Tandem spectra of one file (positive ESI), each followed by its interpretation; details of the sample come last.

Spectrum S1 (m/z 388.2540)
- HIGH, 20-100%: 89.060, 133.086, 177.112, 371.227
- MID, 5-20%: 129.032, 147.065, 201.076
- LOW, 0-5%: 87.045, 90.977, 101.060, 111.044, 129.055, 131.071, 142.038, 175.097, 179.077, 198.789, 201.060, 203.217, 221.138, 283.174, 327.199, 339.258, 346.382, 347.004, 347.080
[M+NH4]+ of C16H34O9, probably Octaethylene glycol, OCCOCCOCCOCCOCCOCCOCCOCCO. RT 3.1 min.
Peak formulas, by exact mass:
  371.227 C16H35O9+ loss of NH3
  201.076 C9H13O5+
  177.112 C8H17O4+ (*CCOCCOCCOCCO)
  147.065 C6H11O4+
  133.086 C6H13O3+ (*CCOCCOCCO)
  129.055 C6H9O3+
  89.060 C4H9O2+ (*CCOCCO)
  87.045 C4H7O2+
Chance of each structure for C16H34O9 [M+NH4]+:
  Octaethylene glycol, OCCOCCOCCOCCOCCOCCOCCOCCO: 90%
  not listed: 10%

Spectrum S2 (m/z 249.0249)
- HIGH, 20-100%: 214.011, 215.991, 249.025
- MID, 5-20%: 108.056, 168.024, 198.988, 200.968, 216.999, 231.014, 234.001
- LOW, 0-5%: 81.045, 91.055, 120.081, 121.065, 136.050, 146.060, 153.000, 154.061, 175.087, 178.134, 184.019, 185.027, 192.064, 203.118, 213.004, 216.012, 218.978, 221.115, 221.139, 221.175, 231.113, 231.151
Formula candidates: C8H9O9+ 0.65; C9H13O4S2+ 0.18. Top candidate: [M+H]+ of C8H8O9. If C8H9O9+: fragment formulas: 231.014 C8H7O8+, 216.999 C7H5O8+. Neutral losses: H2O to 231.014, CH4O to 216.999. RT 3.1 min.

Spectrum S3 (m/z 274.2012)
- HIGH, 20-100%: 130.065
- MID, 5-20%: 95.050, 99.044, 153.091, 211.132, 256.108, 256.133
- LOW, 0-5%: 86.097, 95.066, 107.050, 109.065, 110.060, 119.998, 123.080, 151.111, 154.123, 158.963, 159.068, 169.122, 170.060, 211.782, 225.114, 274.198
Formula candidates: C14H28NO4+ 0.47. Fragments with one fitting formula: 99.044 C5H7O2+. RT 3.1 min.

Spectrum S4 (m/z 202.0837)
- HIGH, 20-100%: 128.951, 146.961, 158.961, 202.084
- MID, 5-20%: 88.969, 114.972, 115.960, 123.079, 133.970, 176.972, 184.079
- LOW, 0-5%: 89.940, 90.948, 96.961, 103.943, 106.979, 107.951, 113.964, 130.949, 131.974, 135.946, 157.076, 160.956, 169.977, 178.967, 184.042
Likely inorganic or metal-containing ion. RT 3.1 min.

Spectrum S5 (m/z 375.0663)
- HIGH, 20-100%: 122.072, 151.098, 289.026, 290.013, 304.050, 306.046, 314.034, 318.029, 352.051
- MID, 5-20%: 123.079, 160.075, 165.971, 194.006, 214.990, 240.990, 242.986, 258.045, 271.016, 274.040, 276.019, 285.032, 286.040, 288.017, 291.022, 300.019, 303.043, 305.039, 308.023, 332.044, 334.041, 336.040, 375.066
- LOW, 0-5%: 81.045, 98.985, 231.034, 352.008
Fragments with one fitting formula: 151.098 C7H11N4+, 122.072 C6H8N3+. RT 3.2 min.

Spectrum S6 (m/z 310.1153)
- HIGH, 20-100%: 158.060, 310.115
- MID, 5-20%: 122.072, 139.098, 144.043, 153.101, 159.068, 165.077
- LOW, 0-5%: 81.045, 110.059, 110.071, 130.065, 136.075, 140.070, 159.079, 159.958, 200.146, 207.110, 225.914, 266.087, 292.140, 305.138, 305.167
Formula candidates: C12H16N5O5+ 0.13. Fragments with one fitting formula: 139.098 C6H11N4+, 130.065 C9H8N+, 122.072 C6H8N3+, 110.071 C5H8N3+, 81.045 C4H5N2+. RT 3.2 min.

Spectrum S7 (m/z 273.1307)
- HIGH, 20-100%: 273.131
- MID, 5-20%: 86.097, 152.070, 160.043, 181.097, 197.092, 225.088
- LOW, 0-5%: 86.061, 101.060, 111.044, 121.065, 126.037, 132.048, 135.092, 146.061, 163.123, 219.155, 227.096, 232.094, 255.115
Fragments with one fitting formula: 163.123 C10H15N2+, 135.092 C8H11N2+, 121.065 C8H9O+, 101.060 C5H9O2+. RT 3.2 min.

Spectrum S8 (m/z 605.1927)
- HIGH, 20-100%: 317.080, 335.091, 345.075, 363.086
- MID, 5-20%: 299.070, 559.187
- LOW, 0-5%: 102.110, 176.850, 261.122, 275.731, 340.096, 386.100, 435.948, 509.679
Formula candidates: C35H29N2O8+ 0.25. RT 3.2 min.

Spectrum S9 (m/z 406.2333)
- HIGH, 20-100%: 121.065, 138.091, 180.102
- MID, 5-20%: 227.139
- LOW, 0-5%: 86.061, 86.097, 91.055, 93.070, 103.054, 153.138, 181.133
Formula candidates: C21H32N3O5+ 0.72. Top candidate: [M+H]+ of C21H31N3O5. If C21H32N3O5+: fragment formulas: 227.139 C11H19N2O3+, 180.102 C10H14NO2+, 138.091 C8H12NO+, 121.065 C8H9O+. RT 2.9 min.

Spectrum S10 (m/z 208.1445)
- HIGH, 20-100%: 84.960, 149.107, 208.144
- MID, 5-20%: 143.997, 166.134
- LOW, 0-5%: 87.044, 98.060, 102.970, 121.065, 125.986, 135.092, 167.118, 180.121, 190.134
Formula candidates: C11H18N3O+ 0.83. Top candidate: [M+H]+ of C11H17N3O. If C11H18N3O+: peaks explained: 166.134 C9H16N3+, 149.107 C9H13N2+. RT 3.2 min.

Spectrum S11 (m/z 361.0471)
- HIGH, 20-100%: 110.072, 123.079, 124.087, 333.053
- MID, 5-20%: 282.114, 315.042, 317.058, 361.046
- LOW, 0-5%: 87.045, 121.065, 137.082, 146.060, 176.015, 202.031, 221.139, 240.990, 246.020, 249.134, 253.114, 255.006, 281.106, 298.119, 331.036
Neutral losses: CO to 333.053. Fragments with one fitting formula: 124.087 C6H10N3+, 110.072 C5H8N3+. RT 3.1 min.

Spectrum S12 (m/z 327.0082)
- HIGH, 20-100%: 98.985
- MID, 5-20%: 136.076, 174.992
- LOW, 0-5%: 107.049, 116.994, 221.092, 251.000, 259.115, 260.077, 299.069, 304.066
Ion formula probably C9H19Cl3O4P+. RT 3.0 min.

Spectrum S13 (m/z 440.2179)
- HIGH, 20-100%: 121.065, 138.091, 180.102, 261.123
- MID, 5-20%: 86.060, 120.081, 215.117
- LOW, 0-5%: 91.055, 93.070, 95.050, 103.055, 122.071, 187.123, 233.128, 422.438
Likely formula C24H29N3O5 ([M+H]+, ion C24H30N3O5+). RT 3.1 min.
Peak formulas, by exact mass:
  261.123 C14H17N2O3+
  215.117 C13H15N2O+
  180.102 C10H14NO2+
  138.091 C8H12NO+
  121.065 C8H9O+
  120.081 C8H10N+
  86.060 C4H8NO+

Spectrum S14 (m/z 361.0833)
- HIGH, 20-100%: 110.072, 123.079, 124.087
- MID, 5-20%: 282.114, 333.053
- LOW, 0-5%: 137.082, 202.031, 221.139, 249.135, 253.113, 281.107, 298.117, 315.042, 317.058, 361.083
Neutral losses: C2H4 to 333.053. Fragments with one fitting formula: 124.087 C6H10N3+, 110.072 C5H8N3+. RT 3.2 min.

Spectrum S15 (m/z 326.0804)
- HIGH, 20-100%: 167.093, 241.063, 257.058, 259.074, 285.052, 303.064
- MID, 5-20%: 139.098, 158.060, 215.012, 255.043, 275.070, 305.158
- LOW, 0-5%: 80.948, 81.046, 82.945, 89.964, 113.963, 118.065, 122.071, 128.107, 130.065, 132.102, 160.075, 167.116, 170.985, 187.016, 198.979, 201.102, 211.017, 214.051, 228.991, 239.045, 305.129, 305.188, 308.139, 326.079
Likely iron adduct ion: FeC12H20N3O4+. This scan alone may not settle the call. RT 3.1 min.

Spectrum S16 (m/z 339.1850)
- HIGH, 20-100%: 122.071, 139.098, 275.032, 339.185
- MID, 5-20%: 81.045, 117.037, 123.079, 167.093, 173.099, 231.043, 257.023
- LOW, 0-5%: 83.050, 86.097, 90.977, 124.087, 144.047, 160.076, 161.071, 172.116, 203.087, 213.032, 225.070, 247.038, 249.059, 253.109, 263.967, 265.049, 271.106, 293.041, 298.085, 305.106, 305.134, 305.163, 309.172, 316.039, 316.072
Formula candidates: C16H27N4O2S+ 0.20. Fragments with one fitting formula: 167.093 C7H11N4O+, 139.098 C6H11N4+, 122.071 C6H8N3+, 81.045 C4H5N2+. RT 3.1 min.

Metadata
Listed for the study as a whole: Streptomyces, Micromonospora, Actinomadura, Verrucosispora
MS platform: Q Exactive
Preparation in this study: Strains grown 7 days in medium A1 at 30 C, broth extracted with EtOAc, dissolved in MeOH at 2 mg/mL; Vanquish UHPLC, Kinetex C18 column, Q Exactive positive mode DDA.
Run details: medium: medium A1; material: bacterial culture crude extract; extract: ethyl acetate; method: Q Exactive, C18, positive mode; time: 7 days; strain: PTE-021
Title: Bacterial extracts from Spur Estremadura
